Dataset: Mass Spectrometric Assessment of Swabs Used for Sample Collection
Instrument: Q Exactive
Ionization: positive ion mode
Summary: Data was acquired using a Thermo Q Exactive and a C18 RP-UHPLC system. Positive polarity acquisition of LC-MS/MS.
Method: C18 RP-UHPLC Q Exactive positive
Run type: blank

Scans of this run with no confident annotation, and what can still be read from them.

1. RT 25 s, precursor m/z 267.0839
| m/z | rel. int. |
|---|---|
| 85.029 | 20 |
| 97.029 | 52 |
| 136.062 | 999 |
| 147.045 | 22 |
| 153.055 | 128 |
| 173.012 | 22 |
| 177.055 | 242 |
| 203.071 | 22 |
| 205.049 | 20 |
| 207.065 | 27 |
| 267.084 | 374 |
Ion formula C11H16NaO6+; adduct and structure open. This ion alone may not settle the call. Some main peaks are unassigned, so the spectrum may be mixed.

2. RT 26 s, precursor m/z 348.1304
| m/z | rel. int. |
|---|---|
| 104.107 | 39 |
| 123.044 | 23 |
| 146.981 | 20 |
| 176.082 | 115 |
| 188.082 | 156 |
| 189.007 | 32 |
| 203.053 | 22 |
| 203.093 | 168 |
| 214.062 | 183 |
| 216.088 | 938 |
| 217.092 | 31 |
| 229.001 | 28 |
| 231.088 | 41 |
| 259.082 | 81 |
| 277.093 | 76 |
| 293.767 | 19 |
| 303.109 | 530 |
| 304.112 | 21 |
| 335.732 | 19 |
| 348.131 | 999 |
Tentatively Kinetin Riboside, OCC1OC(n2cnc3c(NCc4ccco4)ncnc32)C(O)C1O (C15H17N5O5, [M+H]+). Estimated probability 0.66.
Peak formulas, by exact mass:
  348.131 precursor
  303.109 C14H15N4O4+ (CH3NO lost)
  277.093 C12H13N4O4+ (C3H5NO lost)
  259.082 C12H11N4O3+ (C3H7NO2 lost)
  231.088 C11H11N4O2+ (C4H7NO3 lost)
  216.088 C10H10N5O+ (C5H8O4 lost)
  214.062 C11H8N3O2+ (C4H10N2O3 lost)
  203.093 C10H11N4O+ (C5H7NO4 lost)
  188.082 C10H10N3O+ (C5H8N2O4 lost)
  176.082 C9H10N3O+ (C6H8N2O4 lost)
Possible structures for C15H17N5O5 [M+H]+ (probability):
  Kinetin Riboside, OCC1OC(n2cnc3c(NCc4ccco4)ncnc32)C(O)C1O (66%)
  something else (34%)

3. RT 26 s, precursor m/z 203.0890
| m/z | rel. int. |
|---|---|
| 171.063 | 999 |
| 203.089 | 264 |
Ion C7H16NaO5+, likely [M+Na]+ of C7H16O5; structure open. This scan alone may not settle the call. Estimated probability 0.90.
Peak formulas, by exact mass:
  203.089 precursor
  171.063 C6H12NaO4+ (CH4O lost)
Possible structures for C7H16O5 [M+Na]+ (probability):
  COC(CC(O)C(O)CO)OC (in silico) (7%)
  COC(OC)C(O)C(O)C(C)O (in silico) (4%)
  something else (89%)

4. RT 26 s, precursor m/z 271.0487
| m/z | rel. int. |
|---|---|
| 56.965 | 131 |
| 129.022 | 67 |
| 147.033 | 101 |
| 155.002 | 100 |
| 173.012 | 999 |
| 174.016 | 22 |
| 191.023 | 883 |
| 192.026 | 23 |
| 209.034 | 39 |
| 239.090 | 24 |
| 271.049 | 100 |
Reads as metal adduct ion. Estimated probability 0.67.

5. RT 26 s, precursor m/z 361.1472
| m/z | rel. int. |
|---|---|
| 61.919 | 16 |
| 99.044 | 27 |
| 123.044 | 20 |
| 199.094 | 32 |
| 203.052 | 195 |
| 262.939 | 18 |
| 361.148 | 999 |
Ion formula probably C14H26NaO9+. Estimated probability 0.74.
Peak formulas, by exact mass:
  361.148 precursor
  203.052 C6H12NaO6+ (C8H14O3 lost)
  199.094 C8H16NaO4+ (C6H10O5 lost)
  123.044 C7H7O2+
  99.044 C5H7O2+
Possible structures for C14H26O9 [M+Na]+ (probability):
  CCCC(O)(C(=O)OC)C(C)OC1OC(CO)C(O)C(O)C1O (20%)
  CC1OC(C)(C)C(O)C(O)C1OC1OC(CO)C(O)C(O)C1O (4%)
  CC1OC(CO)C(OC2OC(CO)C(O)C(O)C2O)C(O)C1C (4%)
  CC(CCC(O)CCC(=O)O)OC1OC(CO)C(O)C(O)C1O (in silico) (3%)
  something else (69%)

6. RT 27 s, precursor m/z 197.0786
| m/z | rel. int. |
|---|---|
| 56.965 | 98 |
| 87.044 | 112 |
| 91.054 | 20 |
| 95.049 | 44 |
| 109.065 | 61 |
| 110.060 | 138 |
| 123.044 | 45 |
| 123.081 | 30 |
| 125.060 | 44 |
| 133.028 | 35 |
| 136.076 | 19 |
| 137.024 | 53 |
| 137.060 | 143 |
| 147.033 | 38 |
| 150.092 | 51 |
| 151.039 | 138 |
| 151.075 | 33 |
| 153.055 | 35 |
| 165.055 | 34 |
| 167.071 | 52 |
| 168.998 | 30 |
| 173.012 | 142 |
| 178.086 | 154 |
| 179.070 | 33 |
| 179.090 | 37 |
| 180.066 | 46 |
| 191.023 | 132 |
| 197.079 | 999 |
Ion formula C8H14NaO4+; adduct and structure open. This ion alone may not settle the call.

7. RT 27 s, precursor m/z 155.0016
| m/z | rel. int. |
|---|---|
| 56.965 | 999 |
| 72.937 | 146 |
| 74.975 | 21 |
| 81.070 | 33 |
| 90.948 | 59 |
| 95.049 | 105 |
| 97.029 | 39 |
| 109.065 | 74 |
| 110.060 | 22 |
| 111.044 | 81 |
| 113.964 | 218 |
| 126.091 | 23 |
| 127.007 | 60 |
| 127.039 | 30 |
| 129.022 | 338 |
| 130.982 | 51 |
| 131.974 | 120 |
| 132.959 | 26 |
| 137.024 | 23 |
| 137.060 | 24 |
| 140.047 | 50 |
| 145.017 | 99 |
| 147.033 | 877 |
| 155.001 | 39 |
Reads as calcium adduct ion (CaC5H7O3+). Estimated probability 0.52.

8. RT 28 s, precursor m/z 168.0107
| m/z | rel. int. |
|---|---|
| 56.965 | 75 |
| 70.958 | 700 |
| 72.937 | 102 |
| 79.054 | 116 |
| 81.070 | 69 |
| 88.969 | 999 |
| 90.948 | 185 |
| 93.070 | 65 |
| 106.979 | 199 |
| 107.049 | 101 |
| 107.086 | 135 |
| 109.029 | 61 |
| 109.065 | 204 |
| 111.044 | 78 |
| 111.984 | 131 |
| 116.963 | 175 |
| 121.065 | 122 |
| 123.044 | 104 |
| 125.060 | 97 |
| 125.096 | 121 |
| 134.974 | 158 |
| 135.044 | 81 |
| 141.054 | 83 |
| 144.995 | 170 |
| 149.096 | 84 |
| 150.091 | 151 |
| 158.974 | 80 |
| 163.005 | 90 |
Reads as iron adduct ion (FeC6H10NO+). Estimated probability 0.96.

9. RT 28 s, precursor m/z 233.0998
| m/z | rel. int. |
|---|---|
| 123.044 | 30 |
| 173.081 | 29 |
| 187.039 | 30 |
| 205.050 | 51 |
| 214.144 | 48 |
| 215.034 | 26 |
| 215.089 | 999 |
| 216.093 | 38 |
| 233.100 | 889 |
Ion formula probably C8H18NaO6+. This scan alone may not settle the call. Estimated probability 0.76.
Peak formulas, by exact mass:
  233.100 precursor
  215.089 C8H16NaO5+ (H2O lost)

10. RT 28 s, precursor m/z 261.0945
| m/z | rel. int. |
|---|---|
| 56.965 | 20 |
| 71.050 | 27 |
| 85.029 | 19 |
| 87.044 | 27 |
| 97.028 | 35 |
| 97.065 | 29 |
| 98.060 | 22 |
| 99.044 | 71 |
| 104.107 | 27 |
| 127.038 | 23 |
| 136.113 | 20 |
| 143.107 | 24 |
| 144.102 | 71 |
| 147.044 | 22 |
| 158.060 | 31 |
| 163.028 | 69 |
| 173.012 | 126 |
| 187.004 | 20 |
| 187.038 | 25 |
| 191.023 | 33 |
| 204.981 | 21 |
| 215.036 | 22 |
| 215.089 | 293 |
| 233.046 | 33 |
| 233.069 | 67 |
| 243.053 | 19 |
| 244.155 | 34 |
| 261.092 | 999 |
Precursor loses CH2O2 to 215.089. Low-mass fragments fit 99.044 C5H7O2+, 98.060 C5H8NO+, 97.065 C6H9O+, 97.028 C5H5O2+, 87.044 C4H7O2+, 85.029 C4H5O2+, 71.050 C4H7O+.

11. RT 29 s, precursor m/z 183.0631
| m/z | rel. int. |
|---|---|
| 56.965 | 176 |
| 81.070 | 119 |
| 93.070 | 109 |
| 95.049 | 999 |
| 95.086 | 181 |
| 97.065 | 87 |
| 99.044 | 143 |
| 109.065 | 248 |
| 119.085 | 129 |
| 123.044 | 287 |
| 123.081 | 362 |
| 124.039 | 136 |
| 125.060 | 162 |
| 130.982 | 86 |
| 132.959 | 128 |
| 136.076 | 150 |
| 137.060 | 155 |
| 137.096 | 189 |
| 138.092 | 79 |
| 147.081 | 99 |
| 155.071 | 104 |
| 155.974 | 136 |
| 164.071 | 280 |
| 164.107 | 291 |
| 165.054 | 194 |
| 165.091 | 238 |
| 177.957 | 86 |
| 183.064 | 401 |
Precursor loses H2O to 165.054. Low-mass fragments fit 125.060 C7H9O2+, 124.039 C6H6NO2+, 99.044 C5H7O2+, 97.065 C6H9O+, 81.070 C6H9+.

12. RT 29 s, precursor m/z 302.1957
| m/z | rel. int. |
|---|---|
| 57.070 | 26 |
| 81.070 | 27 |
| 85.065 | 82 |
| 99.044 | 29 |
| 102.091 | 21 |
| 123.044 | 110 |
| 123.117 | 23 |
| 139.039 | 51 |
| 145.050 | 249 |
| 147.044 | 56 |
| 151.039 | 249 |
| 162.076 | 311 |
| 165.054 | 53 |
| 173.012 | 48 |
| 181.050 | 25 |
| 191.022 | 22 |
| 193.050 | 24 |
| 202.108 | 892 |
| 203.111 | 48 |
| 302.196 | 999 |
Ion formula probably C15H28NO5+. Estimated probability 0.56.
Peak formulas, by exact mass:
  302.196 precursor
  202.108 C9H16NO4+ (C6H12O lost)
  165.054 C9H9O3+ (C6H19NO2 lost)
  162.076 C6H12NO4+ (C9H16O lost)
  151.039 C8H7O3+ (C7H21NO2 lost)
  147.044 C9H7O2+ (C6H21NO3 lost)
  145.050 C6H9O4+ (C9H19NO lost)
  139.039 C7H7O3+ (C8H21NO2 lost)
  123.044 C7H7O2+ (C8H21NO3 lost)
  85.065 C5H9O+
Possible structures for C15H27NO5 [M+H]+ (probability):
  CC1(C)CC(O)CC(C)(C)N1CCOC(=O)CCC(=O)O (22%)
  CC1(C)CC(O)CC(C)(C)N1CCOC(=O)CCOC=O (8%)
  something else (70%)

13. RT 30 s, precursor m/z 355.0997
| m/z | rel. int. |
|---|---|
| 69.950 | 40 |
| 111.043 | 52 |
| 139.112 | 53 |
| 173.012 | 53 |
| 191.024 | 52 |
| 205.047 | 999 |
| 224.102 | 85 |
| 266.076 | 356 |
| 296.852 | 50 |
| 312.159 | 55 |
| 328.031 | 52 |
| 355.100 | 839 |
[M+Na]+ of C14H20O9; a weak lead is Leonuriside A, COc1cc(O)cc(OC)c1OC1OC(CO)C(O)C(O)C1O or something close to it. This scan alone may not settle the call. Estimated probability 0.50.
Peak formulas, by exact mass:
  355.100 precursor
  266.076 C11H15NaO6+•
  205.047 C9H10NaO4+ (C5H10O5 lost)
  139.112 C9H15O+
  111.043 C6H7O2+
Possible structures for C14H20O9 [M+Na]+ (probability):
  Koaburaside, COc1cc(OC2OC(CO)C(O)C(O)C2O)cc(OC)c1O (9%)
  Leonuriside A, COc1cc(O)cc(OC)c1OC1OC(CO)C(O)C(O)C1O (5%)
  something else (86%)

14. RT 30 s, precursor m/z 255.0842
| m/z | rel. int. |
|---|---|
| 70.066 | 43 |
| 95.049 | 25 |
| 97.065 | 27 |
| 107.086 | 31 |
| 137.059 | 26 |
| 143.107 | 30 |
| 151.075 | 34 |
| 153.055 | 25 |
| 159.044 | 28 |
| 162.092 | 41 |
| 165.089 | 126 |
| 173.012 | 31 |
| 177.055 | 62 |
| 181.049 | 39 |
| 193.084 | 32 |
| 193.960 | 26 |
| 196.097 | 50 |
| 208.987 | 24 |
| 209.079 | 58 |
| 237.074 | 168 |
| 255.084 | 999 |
Precursor loses H2O to 237.074, CH2O2 to 209.079. Low-mass fragments fit 143.107 C8H15O2+, 97.065 C6H9O+, 70.066 C4H8N+. Commonly read as 70.066 (proline immonium), though other structures fit.

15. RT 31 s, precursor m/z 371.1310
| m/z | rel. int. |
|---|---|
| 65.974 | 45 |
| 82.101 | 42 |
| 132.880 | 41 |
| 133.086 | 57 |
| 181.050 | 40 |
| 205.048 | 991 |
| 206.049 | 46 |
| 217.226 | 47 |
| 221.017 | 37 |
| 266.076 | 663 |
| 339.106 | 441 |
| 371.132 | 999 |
Precursor loses CH4O to 339.106. Tentative formulas, best first: C15H24NaO9+, score 0.58. The first would be C15H24O9 as [M+Na]+. Under C15H24NaO9+: main product ions: 339.106 C14H20NaO8+, 205.048 C9H10NaO4+, 181.050 C9H9O4+, 133.086 C6H13O3+.

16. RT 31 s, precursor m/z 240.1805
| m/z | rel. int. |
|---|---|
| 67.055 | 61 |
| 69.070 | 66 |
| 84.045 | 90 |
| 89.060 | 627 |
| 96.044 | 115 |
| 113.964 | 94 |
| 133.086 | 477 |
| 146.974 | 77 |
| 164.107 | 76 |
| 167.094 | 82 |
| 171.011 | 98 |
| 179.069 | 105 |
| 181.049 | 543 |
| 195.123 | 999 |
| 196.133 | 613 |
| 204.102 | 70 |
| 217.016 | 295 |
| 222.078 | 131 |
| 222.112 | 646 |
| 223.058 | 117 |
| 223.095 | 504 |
Ion formula C10H26NO5+; adduct and structure open. This scan alone may not settle the call.

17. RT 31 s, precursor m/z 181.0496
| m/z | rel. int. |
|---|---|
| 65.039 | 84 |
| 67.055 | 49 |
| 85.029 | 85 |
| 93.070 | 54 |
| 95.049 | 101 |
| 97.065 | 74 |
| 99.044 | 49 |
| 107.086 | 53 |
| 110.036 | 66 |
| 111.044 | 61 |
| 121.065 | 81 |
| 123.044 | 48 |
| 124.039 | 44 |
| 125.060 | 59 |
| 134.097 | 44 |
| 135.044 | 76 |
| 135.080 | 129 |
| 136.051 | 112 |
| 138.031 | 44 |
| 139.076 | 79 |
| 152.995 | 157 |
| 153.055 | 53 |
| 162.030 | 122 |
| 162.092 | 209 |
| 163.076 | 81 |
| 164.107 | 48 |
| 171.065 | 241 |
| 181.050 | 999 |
Ion formula C9H9O4+; adduct and structure open.

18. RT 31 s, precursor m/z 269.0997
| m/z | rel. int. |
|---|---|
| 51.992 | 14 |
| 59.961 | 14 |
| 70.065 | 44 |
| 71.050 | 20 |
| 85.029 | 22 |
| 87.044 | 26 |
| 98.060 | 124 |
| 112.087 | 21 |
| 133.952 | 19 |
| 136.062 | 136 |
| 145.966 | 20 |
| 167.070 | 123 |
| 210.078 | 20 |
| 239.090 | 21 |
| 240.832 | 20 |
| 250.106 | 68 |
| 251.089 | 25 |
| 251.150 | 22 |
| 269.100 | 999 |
Precursor loses H2O to 251.089, CH2O to 239.090. Low-mass fragments fit 136.062 C5H6N5+, 112.087 C5H10N3+, 98.060 C5H8NO+, 87.044 C4H7O2+, 85.029 C4H5O2+, 71.050 C4H7O+, 70.065 C4H8N+. Commonly read as 136.062 (protonated adenine), 70.065 (proline immonium), though other structures fit.

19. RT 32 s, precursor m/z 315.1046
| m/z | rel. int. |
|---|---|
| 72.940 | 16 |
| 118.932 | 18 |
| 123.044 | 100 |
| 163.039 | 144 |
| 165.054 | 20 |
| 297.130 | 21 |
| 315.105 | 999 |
Low-mass fragments fit 123.044 C7H7O2+. Tentative formulas, best first: C18H19O3S+, score 0.20; C12H20NaO8+, score 0.20.
